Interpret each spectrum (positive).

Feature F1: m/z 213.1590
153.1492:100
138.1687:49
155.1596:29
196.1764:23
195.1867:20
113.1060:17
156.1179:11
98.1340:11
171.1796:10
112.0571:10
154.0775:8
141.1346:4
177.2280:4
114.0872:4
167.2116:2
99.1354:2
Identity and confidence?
Composition C11H21N2O2+; not identified further. A better scan would help confirm this. Much of the strong signal is not assigned to this ion. Observed at 4639 s.

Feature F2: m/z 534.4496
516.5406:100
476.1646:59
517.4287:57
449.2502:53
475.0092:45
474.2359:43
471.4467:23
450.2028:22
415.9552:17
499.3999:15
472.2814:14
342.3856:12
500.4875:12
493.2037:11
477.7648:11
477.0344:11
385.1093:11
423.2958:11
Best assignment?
Best ion formula, uncertain: C33H60NO4+. Observed at 4656 s.

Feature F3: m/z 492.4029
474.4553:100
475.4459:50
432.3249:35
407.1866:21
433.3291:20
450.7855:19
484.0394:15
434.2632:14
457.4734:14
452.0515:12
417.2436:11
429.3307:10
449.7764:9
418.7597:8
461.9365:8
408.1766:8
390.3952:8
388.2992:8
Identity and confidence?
Best ion formula, uncertain: C30H54NO4+. Much of the strong signal is not assigned to this ion. Observed at 4658 s.

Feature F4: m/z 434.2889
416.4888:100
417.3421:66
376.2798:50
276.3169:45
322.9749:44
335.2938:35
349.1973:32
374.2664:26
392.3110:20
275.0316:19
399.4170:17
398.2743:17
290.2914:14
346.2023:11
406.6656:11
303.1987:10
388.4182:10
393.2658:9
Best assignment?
Best ion formula, uncertain: C25H40NO5+. Much of the strong signal is not assigned to this ion. Observed at 4672 s.

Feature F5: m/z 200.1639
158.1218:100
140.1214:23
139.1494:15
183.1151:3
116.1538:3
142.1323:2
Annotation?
Best ion formula, uncertain: C11H22NO2+. Much of the strong signal is not assigned to this ion. Observed at 4705 s.

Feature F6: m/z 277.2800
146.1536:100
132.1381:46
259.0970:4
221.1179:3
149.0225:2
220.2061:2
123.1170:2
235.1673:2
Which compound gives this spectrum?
No confident formula. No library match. Observed at 4769 s.

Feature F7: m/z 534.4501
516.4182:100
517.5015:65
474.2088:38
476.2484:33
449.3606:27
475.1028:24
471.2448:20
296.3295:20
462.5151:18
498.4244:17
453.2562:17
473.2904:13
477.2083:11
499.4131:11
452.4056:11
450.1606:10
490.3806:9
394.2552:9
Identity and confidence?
Best ion formula, uncertain: C33H60NO4+. Observed at 4789 s.

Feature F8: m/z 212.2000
212.2005:100 "precursor"
153.1384:14
100.1120:12 "C6H14N+"
140.1431:5 "C9H18N+ loss of C4H8O"
170.1175:4
154.1225:4 "C9H16NO+ loss of C4H10"
141.1272:4 "C9H17O+ loss of C4H9N"
114.0913:3 "C6H12NO+ loss of C7H14"
113.1073:3
152.1431:3 "C10H18N+ loss of C3H8O"
194.1537:3
155.1537:2
123.1166:2 "C9H15+ loss of C4H11NO"
110.0963:2 "C7H12N+"
152.1071:2
126.0912:2 "C7H12NO+ loss of C6H14"
151.1229:2
96.0807:2 "C6H10N+"
Which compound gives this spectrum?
Best ion formula, uncertain: C13H26NO+. Observed at 4817 s.

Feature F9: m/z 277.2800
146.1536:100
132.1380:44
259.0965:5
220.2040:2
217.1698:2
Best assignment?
No confident formula. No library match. Observed at 4835 s.

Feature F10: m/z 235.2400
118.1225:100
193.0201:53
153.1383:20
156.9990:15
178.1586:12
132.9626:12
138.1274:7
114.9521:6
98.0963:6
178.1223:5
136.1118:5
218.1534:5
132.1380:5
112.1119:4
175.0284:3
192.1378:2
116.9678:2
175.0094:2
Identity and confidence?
Possibly a dimer of the ion at 118.1225. No confident formula. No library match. Observed at 4881 s.

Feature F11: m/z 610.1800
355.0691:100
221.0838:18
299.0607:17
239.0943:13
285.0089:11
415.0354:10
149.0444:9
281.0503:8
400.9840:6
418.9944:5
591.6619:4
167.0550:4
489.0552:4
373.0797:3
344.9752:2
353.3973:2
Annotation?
Likely siloxane background ion. Observed at 4891 s.

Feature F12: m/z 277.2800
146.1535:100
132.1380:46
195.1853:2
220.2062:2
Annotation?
No confident formula. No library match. Observed at 4897 s.

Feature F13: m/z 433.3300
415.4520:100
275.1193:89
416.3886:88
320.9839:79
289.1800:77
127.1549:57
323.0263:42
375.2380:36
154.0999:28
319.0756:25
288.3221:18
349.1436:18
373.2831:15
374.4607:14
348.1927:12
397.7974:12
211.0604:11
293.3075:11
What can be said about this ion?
Best ion formula, uncertain: C27H45O4+. Much of the strong signal is not assigned to this ion. Observed at 4901 s.

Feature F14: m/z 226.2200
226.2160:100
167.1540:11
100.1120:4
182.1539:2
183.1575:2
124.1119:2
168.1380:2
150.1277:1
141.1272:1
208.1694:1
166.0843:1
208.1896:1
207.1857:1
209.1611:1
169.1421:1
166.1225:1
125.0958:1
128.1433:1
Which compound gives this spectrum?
No confident formula. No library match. Observed at 4908 s.

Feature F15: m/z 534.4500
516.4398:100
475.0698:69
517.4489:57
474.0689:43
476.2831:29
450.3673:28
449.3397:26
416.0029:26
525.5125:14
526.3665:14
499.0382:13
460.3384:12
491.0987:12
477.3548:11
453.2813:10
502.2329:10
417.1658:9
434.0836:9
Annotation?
Best ion formula, uncertain: C33H60NO4+. Observed at 4933 s.

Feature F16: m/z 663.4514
495.2643:100 "C30H40O4P+"
551.3271:73 "C34H48O4P+"
607.3893:21 "C38H56O4P+ loss of C4H8"
439.2024:13 "C26H32O4P+"
Which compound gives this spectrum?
Likely Tris(2,4-di-tert-butylphenyl)phosphate, CC(C)(C)c1ccc(OP(=O)(Oc2ccc(C(C)(C)C)cc2C(C)(C)C)Oc2ccc(C(C)(C)C)cc2C(C)(C)C)c(C(C)(C)C)c1 (C42H63O4P, [M+H]+). Likely class: Organic phosphoric acids and derivatives. Observed at 4953 s.
Candidates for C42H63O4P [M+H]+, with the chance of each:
  Tris(2,4-di-tert-butylphenyl)phosphate, CC(C)(C)c1ccc(OP(=O)(Oc2ccc(C(C)(C)C)cc2C(C)(C)C)Oc2ccc(C(C)(C)C)cc2C(C)(C)C)c(C(C)(C)C)c1 (0.80)
  tris(3,5-ditert-butylphenyl) phosphate, CC(C)(C)c1cc(OP(=O)(Oc2cc(C(C)(C)C)cc(C(C)(C)C)c2)Oc2cc(C(C)(C)C)cc(C(C)(C)C)c2)cc(C(C)(C)C)c1 (0.04)
  not listed (0.16)

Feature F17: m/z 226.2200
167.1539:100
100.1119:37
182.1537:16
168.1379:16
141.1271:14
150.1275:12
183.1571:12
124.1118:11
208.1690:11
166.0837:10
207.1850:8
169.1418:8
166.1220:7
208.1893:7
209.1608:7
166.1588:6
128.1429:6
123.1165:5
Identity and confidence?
No confident formula. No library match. Observed at 4988 s.

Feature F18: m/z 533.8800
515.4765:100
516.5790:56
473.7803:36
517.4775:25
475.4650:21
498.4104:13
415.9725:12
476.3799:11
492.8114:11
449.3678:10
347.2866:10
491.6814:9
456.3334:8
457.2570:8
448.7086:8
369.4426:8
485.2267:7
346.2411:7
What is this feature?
Likely inorganic or metal-containing ion. A better scan would help confirm this. Observed at 4998 s.

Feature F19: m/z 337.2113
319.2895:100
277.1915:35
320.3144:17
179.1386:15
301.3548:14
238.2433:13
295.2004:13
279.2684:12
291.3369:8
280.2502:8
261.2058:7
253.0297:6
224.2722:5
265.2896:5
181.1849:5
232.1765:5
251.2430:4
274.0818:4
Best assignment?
Neutral losses: C2H2O to 295.2004, C2H4O2 to 277.1915. No confident formula. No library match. Observed at 5022 s.

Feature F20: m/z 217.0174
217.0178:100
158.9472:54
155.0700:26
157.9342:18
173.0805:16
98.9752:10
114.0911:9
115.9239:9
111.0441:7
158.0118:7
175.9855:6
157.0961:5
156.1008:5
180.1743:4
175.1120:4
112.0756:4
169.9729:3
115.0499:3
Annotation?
Fragments with one fitting formula: 111.0441 C6H7O2+. No confident formula. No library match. Observed at 5038 s.

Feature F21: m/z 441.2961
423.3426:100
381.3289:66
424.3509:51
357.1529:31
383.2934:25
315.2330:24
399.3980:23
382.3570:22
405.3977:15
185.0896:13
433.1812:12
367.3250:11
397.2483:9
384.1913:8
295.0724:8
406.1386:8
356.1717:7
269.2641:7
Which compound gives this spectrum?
Best ion formula, uncertain: C26H42NaO4+. This ion alone may not settle the call. Much of the strong signal is not assigned to this ion. Observed at 5040 s.

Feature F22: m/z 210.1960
153.1384:100 "C9H17N2+ loss of C3H7N"
138.1274:27 "C9H16N+ loss of C3H8N2"
98.0962:15 "C6H12N+"
150.1275:11 "C10H16N+ loss of C2H8N2"
168.1380:10
193.1695:9 "C12H21N2+ loss of NH3"
113.1070:9 "C6H13N2+ loss of C6H11N"
164.1067:6
192.1379:6
150.0910:6
151.1227:5 "C9H15N2+ loss of C3H9N"
149.1193:5
148.1116:4
96.0807:4
136.1120:3
100.1120:2
128.0703:2
178.1217:2
What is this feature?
C12H24N3+; most likely C12H23N3 as [M+H]+. No structure assigned. Observed at 5048 s.

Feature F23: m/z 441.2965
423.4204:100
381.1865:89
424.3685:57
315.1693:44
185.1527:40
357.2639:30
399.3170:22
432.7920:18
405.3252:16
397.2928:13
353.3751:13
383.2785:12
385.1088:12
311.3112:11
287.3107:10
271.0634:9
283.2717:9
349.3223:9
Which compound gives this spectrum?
Best ion formula, uncertain: C26H42NaO4+. This ion alone may not settle the call. Much of the strong signal is not assigned to this ion. Observed at 5105 s.

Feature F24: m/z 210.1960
153.1383:100 "C9H17N2+ loss of C3H7N"
138.1274:30 "C9H16N+ loss of C3H8N2"
98.0963:15 "C6H12N+"
150.1273:12 "C10H16N+ loss of C2H8N2"
168.1380:11
193.1695:10 "C12H21N2+ loss of NH3"
113.1070:8 "C6H13N2+ loss of C6H11N"
192.1377:6
150.0910:6
164.1067:6
149.1194:6
151.1224:5 "C9H15N2+ loss of C3H9N"
148.1116:4
136.1122:3
96.0807:3
100.1118:3
168.1011:3
178.1217:2
What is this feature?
C12H24N3+; most likely C12H23N3 as [M+H]+. No structure assigned. Observed at 5113 s.

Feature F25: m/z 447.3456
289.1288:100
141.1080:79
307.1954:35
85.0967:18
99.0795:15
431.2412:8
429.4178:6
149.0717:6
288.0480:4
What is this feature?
Best ion formula, uncertain: C28H47O4+. Much of the strong signal is not assigned to this ion. Observed at 5132 s.

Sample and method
Organism or sample type: Homo sapiens
MS platform: LTQ Orbitrap Velos
Preparation in this study: MPLEx chloroform/methanol extraction; lipid (organic) phase analysed by LC-MS/MS on LTQ Orbitrap Velos, positive mode, HSS T3 column.
Material: primary human airway epithelial cells
Extract: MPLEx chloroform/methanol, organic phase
Treatment: icMERS-CoV infection
Method: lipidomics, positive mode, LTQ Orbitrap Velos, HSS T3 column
Time: 0 h
Data set: Primary human airway epithelial cells lipidome response to an icMERS coronavirus
